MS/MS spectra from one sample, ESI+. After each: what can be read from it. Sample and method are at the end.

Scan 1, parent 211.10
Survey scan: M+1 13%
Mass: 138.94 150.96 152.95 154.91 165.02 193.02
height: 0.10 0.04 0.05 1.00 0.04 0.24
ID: Ion formula probably C11H15O4+. This spectrum alone may not be enough to confirm it. It comes off at 3015 s. CE 35.

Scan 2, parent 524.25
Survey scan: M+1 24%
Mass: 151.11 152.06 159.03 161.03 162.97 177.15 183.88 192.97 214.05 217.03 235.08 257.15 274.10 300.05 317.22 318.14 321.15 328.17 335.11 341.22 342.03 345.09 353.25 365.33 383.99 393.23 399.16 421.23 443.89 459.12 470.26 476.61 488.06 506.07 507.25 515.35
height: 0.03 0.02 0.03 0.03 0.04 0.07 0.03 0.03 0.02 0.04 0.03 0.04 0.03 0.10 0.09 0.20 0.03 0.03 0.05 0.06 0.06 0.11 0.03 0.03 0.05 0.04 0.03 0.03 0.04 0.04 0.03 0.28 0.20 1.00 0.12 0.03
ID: Ion formula probably C26H38NO10+. This spectrum alone may not be enough to confirm it. It comes off at 3016 s. CE 35.

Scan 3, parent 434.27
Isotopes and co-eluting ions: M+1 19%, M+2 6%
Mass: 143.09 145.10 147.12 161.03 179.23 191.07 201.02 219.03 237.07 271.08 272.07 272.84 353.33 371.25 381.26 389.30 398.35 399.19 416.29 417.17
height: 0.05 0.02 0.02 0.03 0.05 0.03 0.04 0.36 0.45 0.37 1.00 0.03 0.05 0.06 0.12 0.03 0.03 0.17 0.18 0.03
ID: Ion formula probably C21H40NO8+. This spectrum alone may not be enough to confirm it. It comes off at 3077 s. CE 35.

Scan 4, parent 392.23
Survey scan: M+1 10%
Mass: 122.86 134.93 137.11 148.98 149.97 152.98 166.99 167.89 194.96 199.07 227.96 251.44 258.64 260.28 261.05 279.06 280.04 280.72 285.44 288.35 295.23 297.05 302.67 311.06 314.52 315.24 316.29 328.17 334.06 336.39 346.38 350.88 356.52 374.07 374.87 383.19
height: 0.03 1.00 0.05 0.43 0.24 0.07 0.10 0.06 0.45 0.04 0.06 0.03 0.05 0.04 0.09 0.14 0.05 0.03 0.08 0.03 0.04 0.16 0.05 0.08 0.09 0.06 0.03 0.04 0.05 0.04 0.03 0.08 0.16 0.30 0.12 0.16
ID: Ion formula probably C18H34NO8+. This spectrum alone may not be enough to confirm it. It comes off at 3086 s. CE 35.

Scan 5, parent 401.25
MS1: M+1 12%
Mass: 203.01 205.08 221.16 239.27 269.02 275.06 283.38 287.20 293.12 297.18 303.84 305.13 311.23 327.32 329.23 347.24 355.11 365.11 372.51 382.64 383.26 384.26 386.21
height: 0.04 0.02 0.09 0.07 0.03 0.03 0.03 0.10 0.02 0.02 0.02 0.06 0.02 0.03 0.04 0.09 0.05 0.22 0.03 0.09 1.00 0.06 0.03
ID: Ion formula probably C21H37O7+. This spectrum alone may not be enough to confirm it. It comes off at 3093 s. CE 35.

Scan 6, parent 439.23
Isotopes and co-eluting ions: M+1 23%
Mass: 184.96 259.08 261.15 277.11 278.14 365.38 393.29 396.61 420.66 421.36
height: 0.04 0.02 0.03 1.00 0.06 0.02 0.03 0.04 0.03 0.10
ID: Ion formula probably C21H36NaO8+. This spectrum alone may not be enough to confirm it. It comes off at 3117 s. CE 35.

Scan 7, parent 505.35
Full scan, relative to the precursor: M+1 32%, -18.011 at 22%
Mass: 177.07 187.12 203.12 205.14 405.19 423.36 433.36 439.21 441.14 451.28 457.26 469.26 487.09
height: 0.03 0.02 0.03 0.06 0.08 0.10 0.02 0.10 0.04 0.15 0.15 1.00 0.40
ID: Ion formula probably C30H49O6+. This spectrum alone may not be enough to confirm it. It comes off at 3130 s. CE 35.

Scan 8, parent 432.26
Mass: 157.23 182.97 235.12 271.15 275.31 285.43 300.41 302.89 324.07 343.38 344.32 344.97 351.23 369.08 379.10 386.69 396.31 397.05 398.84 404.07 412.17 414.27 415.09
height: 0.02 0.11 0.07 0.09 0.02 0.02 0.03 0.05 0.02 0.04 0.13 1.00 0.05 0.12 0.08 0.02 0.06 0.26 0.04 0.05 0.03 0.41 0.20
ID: Ion formula probably C21H38NO8+. This spectrum alone may not be enough to confirm it. It comes off at 3155 s. CE 35.

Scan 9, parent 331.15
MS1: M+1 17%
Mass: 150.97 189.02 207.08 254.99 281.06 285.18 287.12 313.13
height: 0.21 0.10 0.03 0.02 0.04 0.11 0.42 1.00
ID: Ion formula probably C19H23O5+. This spectrum alone may not be enough to confirm it. It comes off at 3225 s. CE 35.

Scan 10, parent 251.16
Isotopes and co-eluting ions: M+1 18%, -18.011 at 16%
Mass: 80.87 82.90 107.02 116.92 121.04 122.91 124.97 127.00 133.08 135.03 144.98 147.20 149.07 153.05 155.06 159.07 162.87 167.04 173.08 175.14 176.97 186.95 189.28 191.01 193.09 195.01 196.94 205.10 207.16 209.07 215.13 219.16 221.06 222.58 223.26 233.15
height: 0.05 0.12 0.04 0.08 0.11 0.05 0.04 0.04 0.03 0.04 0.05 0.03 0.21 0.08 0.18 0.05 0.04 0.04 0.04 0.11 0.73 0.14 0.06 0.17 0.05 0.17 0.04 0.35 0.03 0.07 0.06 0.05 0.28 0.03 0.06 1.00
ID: Ion formula probably C15H23O3+. This spectrum alone may not be enough to confirm it. It comes off at 3226 s. CE 35.

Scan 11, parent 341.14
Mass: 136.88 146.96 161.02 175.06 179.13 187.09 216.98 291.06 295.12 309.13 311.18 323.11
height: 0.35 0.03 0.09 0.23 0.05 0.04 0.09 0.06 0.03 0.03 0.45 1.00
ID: Ion formula probably C20H21O5+. This spectrum alone may not be enough to confirm it. It comes off at 3241 s. CE 35.

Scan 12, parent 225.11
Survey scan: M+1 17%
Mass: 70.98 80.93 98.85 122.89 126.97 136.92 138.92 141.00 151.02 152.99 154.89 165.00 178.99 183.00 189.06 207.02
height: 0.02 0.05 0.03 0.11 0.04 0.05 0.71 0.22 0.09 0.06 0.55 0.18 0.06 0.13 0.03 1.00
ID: Ion formula probably C12H17O4+. This spectrum alone may not be enough to confirm it. It comes off at 3311 s. CE 35.

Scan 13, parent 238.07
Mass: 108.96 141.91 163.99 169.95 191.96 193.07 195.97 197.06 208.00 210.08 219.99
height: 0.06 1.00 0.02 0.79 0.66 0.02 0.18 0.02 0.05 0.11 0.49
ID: Ion formula probably C11H12NO5+. This spectrum alone may not be enough to confirm it. It comes off at 3349 s. CE 35.

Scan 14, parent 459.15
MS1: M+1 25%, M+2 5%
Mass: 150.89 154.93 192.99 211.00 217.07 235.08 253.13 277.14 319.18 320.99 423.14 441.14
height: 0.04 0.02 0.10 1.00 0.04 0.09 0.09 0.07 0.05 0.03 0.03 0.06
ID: Ion formula probably C20H27O12+. This spectrum alone may not be enough to confirm it. It comes off at 3391 s. CE 35.

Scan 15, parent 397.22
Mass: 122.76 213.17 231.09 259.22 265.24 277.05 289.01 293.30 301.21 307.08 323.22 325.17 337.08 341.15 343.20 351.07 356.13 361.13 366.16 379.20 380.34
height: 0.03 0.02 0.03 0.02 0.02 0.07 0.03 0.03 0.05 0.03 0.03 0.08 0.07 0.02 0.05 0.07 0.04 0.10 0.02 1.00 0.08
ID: Ion formula probably C21H33O7+. This spectrum alone may not be enough to confirm it. It comes off at 3397 s. CE 35.

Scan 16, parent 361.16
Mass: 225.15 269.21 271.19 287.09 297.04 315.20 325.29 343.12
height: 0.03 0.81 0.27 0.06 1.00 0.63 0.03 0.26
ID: Ion formula probably C20H25O6+. This spectrum alone may not be enough to confirm it. It comes off at 3447 s. CE 35.

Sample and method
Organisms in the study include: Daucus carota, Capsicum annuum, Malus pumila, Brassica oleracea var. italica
Acquired on: LTQ-FT (Thermo Fisher Scientific)
Sample metadata: tissue: fruit; isolate: KDRI2022_SE62_KP015; organism: Fragaria x ananassa
Study: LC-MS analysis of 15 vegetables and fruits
